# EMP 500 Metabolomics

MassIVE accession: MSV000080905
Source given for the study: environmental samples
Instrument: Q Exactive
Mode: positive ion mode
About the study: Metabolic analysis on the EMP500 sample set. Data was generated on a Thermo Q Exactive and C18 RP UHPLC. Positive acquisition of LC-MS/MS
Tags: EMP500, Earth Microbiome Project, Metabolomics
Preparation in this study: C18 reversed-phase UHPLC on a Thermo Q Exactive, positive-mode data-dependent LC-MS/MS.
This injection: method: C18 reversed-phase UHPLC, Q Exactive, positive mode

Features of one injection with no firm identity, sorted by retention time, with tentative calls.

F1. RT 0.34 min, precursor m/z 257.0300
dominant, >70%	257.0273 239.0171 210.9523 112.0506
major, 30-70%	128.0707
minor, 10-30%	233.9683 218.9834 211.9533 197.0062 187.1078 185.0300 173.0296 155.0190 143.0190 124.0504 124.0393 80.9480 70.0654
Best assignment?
Formula: undetermined. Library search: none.

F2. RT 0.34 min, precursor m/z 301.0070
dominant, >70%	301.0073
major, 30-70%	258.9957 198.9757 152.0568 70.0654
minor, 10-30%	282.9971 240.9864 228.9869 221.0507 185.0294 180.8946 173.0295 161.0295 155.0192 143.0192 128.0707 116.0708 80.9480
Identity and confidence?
Losses from the precursor: H2O to 282.9971, C2H2O to 258.9957, C2H4O2 to 240.9864, SO3 to 221.0507. By mass alone: 70.0654 C4H8N+. Formula: undetermined. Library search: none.

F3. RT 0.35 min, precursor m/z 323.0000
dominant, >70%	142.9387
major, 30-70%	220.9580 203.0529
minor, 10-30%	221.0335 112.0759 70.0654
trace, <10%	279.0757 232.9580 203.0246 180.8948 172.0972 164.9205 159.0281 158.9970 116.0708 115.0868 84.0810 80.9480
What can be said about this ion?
By mass alone: 115.0868 C5H11N2O+, 84.0810 C5H10N+, 70.0654 C4H8N+. Formula: undetermined. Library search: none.

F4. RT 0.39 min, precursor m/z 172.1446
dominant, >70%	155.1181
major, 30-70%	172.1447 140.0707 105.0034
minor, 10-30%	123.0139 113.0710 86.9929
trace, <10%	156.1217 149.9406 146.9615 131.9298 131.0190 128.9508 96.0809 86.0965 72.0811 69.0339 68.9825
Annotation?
Tentative composition C8H18N3O+. This ion alone may not settle the call.
Annotated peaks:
  172.1447 precursor
  155.1181 C8H15N2O+ (NH3 lost)
  113.0710 C5H9N2O+ (C3H9N lost)
  86.0965 C5H12N+ (C3H6N2O lost)
  72.0811 C4H10N+ (C4H8N2O lost)

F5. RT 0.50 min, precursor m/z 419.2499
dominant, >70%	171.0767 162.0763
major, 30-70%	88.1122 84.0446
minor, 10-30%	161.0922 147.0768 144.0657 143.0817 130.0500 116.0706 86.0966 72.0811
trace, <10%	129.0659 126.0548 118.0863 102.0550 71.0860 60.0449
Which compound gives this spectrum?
Likely formula C18H34N4O7 ([M+H]+, ion C18H35N4O7+). This scan alone may not settle the call.
Annotated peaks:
  171.0767 C7H11N2O3+
  162.0763 C6H12NO4+
  161.0922 C6H13N2O3+
  147.0768 C5H11N2O3+
  144.0657 C6H10NO3+
  143.0817 C6H11N2O2+
  130.0500 C5H8NO3+
  129.0659 C5H9N2O2+
  126.0548 C6H8NO2+
  118.0863 C5H12NO2+
  116.0706 C5H10NO2+
  102.0550 C4H8NO2+
  88.1122 C5H14N+
  86.0966 C5H12N+
  84.0446 C4H6NO+
  72.0811 C4H10N+
  71.0860 C5H11+
  60.0449 C2H6NO+

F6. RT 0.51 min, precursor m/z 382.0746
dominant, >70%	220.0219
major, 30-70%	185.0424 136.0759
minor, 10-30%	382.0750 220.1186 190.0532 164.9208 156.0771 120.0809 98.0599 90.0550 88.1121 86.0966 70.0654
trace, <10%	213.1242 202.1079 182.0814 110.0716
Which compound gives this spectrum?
Tentative composition C14H17NNaO10+. This ion alone may not settle the call.
Annotated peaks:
  382.0750 precursor
  220.0219 C8H7NNaO5+ (C6H10O5 lost)
  185.0424 C6H10NaO5+ (C8H7NO5 lost)
  182.0814 C9H12NO3+ (C5H5NaO7 lost)
  136.0759 C8H10NO+
  120.0809 C8H10N+
  98.0599 C5H8NO+
  90.0550 C3H8NO2+
  86.0966 C5H12N+
  70.0654 C4H8N+

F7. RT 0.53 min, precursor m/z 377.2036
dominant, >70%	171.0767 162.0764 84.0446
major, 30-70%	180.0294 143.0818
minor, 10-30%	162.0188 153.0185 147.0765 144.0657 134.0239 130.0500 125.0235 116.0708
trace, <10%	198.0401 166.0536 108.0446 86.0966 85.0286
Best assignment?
By mass alone: 147.0765 C5H11N2O3+, 144.0657 C6H10NO3+, 143.0818 C6H11N2O2+, 130.0500 C5H8NO3+, 116.0708 C5H10NO2+, 86.0966 C5H12N+, 85.0286 C4H5O2+, 84.0446 C4H6NO+. Candidate ion formulas, none certain: C15H29N4O7+ (score 0.08, explains 100%). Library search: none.

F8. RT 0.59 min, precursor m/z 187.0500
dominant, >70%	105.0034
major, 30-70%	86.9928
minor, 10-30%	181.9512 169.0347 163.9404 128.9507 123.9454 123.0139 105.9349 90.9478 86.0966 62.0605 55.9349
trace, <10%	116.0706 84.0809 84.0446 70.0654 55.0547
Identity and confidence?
By mass alone: 84.0446 C4H6NO+, 62.0605 C2H8NO+, 55.0547 C4H7+. Formula: undetermined. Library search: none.

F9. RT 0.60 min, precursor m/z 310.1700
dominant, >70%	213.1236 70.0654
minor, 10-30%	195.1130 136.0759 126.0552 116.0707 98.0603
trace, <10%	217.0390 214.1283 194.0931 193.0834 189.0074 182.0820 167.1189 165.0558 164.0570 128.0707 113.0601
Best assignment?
By mass alone: 167.1189 C9H15N2O+, 116.0707 C5H10NO2+, 98.0603 C5H8NO+, 70.0654 C4H8N+. Formula: undetermined. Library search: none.

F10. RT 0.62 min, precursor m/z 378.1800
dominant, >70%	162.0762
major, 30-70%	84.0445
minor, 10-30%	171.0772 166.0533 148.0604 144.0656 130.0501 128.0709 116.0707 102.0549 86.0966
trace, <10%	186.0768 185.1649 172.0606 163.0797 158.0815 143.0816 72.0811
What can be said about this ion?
By mass alone: 158.0815 C7H12NO3+, 144.0656 C6H10NO3+, 143.0816 C6H11N2O2+, 130.0501 C5H8NO3+, 128.0709 C6H10NO2+, 116.0707 C5H10NO2+, 102.0549 C4H8NO2+, 86.0966 C5H12N+, 84.0445 C4H6NO+, 72.0811 C4H10N+. Candidate ion formulas, none certain: C14H28N5O5S+ (score 0.09, explains 100%). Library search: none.

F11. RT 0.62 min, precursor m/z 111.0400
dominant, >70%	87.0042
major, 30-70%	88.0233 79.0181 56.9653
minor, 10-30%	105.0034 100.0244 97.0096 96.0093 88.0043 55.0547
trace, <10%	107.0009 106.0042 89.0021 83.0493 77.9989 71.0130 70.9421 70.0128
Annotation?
Formula: undetermined. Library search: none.

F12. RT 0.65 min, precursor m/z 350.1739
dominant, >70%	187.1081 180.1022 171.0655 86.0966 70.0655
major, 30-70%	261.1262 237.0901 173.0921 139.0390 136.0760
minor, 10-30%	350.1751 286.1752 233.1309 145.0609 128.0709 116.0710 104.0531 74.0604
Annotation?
By mass alone: 173.0921 C7H13N2O3+, 145.0609 C5H9N2O3+, 136.0760 C8H10NO+, 128.0709 C6H10NO2+, 116.0710 C5H10NO2+, 86.0966 C5H12N+, 74.0604 C3H8NO+, 70.0655 C4H8N+. Candidate ion formulas, none certain: C14H28N3O5S+ (score 0.22, explains 100%). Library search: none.

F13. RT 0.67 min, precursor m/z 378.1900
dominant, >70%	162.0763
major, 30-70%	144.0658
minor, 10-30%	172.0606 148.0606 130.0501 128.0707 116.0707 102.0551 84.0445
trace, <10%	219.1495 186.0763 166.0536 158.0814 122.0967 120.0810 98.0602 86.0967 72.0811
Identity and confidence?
Candidate ion formulas, none certain: C20H28NO6+ (score 0.56, explains 91%). Assuming C20H28NO6+: fragment formulas: 186.0763 C8H12NO4+, 172.0606 C7H10NO4+, 162.0763 C6H12NO4+, 158.0814 C7H12NO3+. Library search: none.

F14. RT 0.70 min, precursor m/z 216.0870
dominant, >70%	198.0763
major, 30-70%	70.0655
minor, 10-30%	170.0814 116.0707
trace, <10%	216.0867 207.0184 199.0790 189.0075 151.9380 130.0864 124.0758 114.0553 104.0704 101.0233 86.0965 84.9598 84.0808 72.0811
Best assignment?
[M+H]+ of C9H13NO5, probably Succinyl-L-proline, O=C(O)CCC(=O)N1CCCC1C(=O)O. Likely class: Carboxylic acids and derivatives.
Structure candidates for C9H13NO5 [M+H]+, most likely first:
  Succinyl-L-proline, O=C(O)CCC(=O)N1CCCC1C(=O)O 0.76
  something else 0.24
Annotated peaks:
  216.0867 precursor
  198.0763 C9H12NO4+ (H2O lost)
  170.0814 C8H12NO3+ (CH2O2 lost)
  130.0864 C6H12NO2+ (C3H2O3 lost)
  124.0758 C7H10NO+ (C2H4O4 lost)
  116.0707 C5H10NO2+ from *N1CCCC1C(=O)O
  104.0704 C4H10NO2+ (C5H4O3 lost)
  101.0233 C4H5O3+ from *C(=O)CCC(=O)O
  86.0965 C5H12N+ (C4H2O5 lost)
  72.0811 C4H10N+ (C5H4O5 lost)
  70.0655 C4H8N+ pyrrolinium (proline/pyrrolidine immonium)

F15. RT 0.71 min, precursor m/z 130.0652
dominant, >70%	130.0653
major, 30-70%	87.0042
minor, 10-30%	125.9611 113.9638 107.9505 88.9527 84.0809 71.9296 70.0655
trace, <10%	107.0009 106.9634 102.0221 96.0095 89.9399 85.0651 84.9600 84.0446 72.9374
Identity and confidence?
Tentative composition C9H8N+. Possibly formed in the source. Much of the strong signal is not assigned to this ion.
